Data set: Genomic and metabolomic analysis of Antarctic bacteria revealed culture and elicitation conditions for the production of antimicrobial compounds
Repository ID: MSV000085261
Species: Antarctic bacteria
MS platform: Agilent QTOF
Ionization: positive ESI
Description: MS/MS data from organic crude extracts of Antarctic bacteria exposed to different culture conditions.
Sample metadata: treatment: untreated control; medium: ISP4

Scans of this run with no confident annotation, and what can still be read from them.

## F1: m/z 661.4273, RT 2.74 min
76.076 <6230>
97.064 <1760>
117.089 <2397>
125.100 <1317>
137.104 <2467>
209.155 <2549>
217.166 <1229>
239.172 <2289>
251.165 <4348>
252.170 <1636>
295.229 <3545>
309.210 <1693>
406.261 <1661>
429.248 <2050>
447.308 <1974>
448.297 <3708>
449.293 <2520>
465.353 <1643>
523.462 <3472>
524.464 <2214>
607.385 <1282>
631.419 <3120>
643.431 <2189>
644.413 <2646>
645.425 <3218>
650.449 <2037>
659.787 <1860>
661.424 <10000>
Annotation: Losses from the precursor: CH2O to 631.419. Fragments with one fitting formula: 76.076 C3H10NO+. Formula: undetermined. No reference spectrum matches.

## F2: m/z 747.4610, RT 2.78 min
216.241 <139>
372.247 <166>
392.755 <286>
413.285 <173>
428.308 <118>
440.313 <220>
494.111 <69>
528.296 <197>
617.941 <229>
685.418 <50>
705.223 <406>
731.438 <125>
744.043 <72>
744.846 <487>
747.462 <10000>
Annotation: Ion formula probably C40H68NaO11+. This scan alone may not settle the call.

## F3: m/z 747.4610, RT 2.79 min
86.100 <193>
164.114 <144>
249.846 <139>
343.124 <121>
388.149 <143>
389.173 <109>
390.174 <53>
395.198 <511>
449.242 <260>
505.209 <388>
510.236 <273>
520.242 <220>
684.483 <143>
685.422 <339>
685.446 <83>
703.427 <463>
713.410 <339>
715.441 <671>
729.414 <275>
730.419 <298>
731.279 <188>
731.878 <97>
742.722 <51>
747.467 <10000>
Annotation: The ion is C40H68NaO11+. This scan alone may not settle the call.

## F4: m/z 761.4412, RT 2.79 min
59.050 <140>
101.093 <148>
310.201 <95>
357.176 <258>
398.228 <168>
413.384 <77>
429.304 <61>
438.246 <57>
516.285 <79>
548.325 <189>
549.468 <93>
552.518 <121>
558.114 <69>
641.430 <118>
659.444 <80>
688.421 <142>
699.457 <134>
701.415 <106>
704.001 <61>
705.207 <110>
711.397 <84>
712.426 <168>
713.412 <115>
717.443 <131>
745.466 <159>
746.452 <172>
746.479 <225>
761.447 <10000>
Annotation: Losses from the precursor: C2H4O2 to 701.415. Fragments with one fitting formula: 59.050 C3H7O+. Formula: undetermined. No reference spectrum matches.

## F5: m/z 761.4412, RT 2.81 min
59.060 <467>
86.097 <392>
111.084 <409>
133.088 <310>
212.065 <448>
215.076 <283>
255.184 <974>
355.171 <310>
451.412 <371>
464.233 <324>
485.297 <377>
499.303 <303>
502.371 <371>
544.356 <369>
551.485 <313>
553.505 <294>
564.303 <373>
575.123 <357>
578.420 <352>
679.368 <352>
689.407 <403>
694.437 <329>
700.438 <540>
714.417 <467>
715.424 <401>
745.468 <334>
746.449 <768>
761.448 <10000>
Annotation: Fragments with one fitting formula: 86.097 C5H12N+, 59.060 C2H7N2+. Possible markers: 86.097 (leucine or isoleucine immonium). Formula: undetermined. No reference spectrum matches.

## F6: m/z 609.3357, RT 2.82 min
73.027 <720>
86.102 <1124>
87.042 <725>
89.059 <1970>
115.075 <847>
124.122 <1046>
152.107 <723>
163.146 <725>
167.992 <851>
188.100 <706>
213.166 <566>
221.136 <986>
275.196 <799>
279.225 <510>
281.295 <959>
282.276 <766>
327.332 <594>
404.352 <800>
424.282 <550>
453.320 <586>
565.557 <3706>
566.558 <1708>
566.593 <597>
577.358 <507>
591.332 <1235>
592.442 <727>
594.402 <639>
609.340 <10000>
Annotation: Fragments with one fitting formula: 89.059 C4H9O2+, 87.042 C4H7O2+, 73.027 C3H5O2+. Possible markers: 89.059 (polyethylene glycol unit). Formula: undetermined. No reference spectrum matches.

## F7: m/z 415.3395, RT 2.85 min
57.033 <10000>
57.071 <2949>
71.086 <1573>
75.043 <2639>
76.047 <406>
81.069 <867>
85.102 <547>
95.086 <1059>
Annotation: C24H47O5+; most likely C24H46O5 as [M+H]+. No structure assigned. Likely class: Glycerolipids. (p = 0.96)

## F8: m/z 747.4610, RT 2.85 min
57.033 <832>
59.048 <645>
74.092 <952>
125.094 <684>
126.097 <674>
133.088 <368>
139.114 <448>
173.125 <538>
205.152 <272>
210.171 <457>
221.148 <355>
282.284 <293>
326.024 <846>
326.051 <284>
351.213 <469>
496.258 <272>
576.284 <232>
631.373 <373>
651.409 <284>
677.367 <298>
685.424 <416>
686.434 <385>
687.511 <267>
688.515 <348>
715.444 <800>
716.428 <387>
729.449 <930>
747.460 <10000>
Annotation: Losses from the precursor: H2O to 729.449. Ion formula probably C40H68NaO11+. This scan alone may not settle the call. (p = 0.87)

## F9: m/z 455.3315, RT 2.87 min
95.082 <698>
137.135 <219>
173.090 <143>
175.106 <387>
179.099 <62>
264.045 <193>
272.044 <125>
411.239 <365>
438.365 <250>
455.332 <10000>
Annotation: Ion formula probably C24H48NaO6+. This scan alone may not settle the call.

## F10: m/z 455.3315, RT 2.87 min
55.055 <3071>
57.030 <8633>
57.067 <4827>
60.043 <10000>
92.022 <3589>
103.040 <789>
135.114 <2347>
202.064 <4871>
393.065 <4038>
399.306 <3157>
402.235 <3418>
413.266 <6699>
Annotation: Ion formula probably C24H48NaO6+. This scan alone may not settle the call. Much of the strong signal is not assigned to this ion.

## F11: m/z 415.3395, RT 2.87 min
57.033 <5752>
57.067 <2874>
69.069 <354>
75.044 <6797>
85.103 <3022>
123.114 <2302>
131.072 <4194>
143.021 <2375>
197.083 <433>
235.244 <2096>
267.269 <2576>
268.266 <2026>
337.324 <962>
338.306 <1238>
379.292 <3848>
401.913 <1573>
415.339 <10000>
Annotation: The ion is C24H47O5+. This scan alone may not settle the call.

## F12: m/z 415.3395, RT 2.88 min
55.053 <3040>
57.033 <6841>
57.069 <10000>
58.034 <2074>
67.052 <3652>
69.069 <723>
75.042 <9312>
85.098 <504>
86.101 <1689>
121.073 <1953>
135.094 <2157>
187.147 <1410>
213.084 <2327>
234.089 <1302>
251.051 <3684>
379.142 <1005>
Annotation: The ion is C24H47O5+. This scan alone may not settle the call. Much of the strong signal is not assigned to this ion.

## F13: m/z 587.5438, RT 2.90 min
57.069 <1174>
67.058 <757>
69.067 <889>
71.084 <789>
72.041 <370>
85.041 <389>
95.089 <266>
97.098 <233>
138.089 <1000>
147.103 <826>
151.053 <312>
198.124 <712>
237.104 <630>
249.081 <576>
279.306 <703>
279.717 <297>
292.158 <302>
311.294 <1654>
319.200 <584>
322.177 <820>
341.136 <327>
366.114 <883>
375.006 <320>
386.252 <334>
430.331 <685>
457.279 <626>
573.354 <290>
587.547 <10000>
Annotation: Ion formula probably C36H72N2NaO2+. This ion alone may not settle the call.

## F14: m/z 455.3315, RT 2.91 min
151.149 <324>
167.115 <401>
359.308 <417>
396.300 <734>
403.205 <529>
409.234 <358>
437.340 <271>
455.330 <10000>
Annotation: Ion formula probably C24H48NaO6+. This scan alone may not settle the call.

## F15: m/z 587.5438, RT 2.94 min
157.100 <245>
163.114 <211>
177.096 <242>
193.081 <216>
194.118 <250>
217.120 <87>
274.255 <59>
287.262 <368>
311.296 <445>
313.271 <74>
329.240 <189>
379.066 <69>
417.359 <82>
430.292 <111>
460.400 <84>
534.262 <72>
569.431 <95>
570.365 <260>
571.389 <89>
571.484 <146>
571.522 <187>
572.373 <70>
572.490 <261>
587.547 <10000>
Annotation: Ion formula probably C36H72N2NaO2+. This ion alone may not settle the call.

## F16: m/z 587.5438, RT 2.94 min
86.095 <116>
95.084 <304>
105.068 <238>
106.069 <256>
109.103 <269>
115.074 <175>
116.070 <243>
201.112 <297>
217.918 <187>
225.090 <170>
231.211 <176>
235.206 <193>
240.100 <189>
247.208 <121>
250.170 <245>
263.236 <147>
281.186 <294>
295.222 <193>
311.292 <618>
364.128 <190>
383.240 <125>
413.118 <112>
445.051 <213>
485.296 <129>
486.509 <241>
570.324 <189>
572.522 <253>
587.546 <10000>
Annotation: Ion formula probably C36H72N2NaO2+. This ion alone may not settle the call. (p = 0.62)

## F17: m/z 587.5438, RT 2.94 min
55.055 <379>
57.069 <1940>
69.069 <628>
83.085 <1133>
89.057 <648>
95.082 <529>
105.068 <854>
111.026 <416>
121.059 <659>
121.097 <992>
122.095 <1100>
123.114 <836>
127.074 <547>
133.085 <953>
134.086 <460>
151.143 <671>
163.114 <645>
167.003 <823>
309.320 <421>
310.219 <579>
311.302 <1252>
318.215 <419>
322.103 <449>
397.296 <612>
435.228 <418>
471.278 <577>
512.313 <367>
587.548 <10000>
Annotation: Tentatively N-[2-(hexadecanoylamino)ethyl]octadecanamide, CCCCCCCCCCCCCCCCCC(=O)NCCNC(=O)CCCCCCCCCCCCCCC or a related isomer (C36H72N2O2, [M+Na]+). This ion alone may not settle the call. (p = 0.61)

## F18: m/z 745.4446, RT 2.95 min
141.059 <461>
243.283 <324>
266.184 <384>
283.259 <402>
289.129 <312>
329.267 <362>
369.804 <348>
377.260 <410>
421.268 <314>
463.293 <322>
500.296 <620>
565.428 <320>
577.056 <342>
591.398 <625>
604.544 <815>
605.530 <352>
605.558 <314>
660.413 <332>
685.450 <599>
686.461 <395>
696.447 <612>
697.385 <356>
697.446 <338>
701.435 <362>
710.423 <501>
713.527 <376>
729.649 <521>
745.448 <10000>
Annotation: Losses from the precursor: CH4S to 697.446. Formula: undetermined. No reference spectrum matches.

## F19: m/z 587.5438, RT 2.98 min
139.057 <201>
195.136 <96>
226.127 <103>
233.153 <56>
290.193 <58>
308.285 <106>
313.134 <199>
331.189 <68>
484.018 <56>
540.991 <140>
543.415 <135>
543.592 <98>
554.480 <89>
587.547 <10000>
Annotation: Ion formula probably C36H72N2NaO2+. This ion alone may not settle the call.
